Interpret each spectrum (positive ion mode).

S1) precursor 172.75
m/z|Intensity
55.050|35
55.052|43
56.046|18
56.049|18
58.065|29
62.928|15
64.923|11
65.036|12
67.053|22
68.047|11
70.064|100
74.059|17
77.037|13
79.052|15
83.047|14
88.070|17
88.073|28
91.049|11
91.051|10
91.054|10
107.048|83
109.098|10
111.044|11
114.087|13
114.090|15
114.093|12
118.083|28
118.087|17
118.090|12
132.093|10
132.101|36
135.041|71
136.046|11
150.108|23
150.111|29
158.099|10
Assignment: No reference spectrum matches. No formula scored well. tR 0.4 min.

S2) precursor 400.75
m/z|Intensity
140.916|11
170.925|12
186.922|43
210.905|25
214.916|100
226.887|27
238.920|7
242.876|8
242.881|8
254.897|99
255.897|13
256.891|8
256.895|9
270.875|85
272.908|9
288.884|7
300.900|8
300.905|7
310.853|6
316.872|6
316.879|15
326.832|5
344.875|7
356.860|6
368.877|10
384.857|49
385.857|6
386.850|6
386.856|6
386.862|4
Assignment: Reads as inorganic or metal-containing ion. tR 1.5 min.

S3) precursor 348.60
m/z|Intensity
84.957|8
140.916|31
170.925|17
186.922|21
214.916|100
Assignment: Reads as inorganic or metal-containing ion. tR 1.5 min.

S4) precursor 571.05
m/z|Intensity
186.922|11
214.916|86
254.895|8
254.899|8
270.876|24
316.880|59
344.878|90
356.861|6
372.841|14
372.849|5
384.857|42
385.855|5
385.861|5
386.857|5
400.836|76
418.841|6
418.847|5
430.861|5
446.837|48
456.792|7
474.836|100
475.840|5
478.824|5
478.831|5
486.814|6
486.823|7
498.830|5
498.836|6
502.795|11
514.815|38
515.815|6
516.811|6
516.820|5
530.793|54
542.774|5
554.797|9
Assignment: Reads as inorganic or metal-containing ion. tR 1.5 min.

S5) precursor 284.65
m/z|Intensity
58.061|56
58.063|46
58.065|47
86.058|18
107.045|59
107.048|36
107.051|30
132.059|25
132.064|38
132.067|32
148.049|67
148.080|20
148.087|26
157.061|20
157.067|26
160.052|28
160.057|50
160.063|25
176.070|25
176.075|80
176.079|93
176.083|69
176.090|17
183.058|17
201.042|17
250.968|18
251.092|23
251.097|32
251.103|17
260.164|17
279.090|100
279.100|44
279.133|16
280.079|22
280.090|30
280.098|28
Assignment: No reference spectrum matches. No formula scored well. Fragments with one fitting formula: 58.065 C3H8N+. tR 2.6 min.

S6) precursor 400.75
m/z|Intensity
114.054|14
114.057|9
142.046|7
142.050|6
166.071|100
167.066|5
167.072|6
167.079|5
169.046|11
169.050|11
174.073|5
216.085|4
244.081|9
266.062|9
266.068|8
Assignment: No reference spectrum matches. No formula scored well. Fragments with one fitting formula: 169.050 C8H9O4+, 142.050 C6H8NO3+. tR 3.3 min.

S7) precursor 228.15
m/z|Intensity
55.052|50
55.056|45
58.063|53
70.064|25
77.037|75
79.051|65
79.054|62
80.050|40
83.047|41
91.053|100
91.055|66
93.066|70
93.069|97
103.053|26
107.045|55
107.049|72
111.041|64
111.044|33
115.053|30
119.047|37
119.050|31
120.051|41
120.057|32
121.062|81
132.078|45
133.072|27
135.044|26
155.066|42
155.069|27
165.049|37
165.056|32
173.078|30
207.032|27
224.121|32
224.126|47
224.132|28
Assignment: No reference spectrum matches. No formula scored well. tR 3.4 min.

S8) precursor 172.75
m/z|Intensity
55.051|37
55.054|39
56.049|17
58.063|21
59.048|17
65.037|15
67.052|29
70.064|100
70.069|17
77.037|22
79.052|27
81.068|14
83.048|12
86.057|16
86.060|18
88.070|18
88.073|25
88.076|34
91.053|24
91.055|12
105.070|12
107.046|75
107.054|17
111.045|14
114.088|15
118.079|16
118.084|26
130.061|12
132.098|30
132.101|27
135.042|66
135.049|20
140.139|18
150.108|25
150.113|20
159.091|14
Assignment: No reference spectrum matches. No formula scored well. tR 3.6 min.

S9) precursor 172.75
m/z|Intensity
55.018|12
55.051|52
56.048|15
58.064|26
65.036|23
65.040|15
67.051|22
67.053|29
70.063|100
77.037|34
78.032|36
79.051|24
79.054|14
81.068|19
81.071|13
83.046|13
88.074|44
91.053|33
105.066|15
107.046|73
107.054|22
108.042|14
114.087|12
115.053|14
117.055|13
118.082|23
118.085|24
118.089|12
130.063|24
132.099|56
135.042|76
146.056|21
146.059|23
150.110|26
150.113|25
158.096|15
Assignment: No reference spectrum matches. No formula scored well. tR 4.8 min.

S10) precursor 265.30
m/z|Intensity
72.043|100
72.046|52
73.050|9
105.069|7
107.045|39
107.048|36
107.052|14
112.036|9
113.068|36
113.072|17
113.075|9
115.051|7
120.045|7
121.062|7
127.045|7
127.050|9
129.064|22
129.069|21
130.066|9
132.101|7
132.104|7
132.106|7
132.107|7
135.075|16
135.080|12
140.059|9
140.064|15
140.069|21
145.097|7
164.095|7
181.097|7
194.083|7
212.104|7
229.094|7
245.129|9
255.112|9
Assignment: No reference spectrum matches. No formula scored well. tR 4.8 min.

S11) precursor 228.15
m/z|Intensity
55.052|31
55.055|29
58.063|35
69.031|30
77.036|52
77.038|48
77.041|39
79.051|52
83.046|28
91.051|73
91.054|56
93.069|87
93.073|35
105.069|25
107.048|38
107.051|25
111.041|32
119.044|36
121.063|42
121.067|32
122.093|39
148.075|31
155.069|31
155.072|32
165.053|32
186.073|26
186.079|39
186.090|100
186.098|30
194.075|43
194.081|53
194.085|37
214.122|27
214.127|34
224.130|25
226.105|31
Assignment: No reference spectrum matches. No formula scored well. Fragments with one fitting formula: 91.054 C7H7+, 77.038 C6H5+, 55.055 C4H7+. tR 5.4 min.

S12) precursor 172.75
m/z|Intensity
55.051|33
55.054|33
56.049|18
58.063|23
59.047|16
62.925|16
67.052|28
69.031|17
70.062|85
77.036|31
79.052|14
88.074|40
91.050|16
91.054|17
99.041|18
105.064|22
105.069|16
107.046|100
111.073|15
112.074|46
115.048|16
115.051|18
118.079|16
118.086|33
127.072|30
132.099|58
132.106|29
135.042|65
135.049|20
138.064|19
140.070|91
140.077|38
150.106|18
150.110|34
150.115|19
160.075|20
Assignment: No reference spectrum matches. No formula scored well. tR 6.1 min.

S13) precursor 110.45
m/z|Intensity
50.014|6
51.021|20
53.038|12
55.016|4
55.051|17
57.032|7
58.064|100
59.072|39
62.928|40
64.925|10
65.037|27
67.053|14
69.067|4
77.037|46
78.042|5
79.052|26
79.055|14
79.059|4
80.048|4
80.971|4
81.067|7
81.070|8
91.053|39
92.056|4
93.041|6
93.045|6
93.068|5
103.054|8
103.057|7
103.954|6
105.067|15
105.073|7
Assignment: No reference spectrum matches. No formula scored well. tR 8.1 min.

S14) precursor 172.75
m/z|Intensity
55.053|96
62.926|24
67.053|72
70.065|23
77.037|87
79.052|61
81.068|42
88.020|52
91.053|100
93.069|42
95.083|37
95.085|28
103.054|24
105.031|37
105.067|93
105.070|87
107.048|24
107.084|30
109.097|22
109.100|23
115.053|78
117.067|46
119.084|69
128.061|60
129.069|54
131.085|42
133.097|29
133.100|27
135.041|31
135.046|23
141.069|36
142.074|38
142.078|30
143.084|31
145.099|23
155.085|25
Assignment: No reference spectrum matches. No formula scored well. tR 9.4 min.

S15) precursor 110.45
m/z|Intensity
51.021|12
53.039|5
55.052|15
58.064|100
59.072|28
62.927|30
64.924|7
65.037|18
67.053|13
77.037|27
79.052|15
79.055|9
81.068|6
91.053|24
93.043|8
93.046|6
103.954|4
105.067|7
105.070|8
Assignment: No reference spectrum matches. No formula scored well. tR 9.4 min.

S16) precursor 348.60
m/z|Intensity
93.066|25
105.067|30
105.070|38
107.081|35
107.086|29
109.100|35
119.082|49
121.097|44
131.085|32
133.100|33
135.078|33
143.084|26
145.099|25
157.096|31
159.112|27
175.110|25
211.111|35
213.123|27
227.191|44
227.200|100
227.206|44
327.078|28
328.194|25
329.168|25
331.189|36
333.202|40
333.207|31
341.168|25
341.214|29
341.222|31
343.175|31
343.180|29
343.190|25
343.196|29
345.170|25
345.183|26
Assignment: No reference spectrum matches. No formula scored well. Fragments with one fitting formula: 121.097 C4H13N2O2+, 107.086 C8H11+, 107.081 C3H11N2O2+, 105.070 C8H9+. tR 10.7 min.

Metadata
Source given for the study: Water
Run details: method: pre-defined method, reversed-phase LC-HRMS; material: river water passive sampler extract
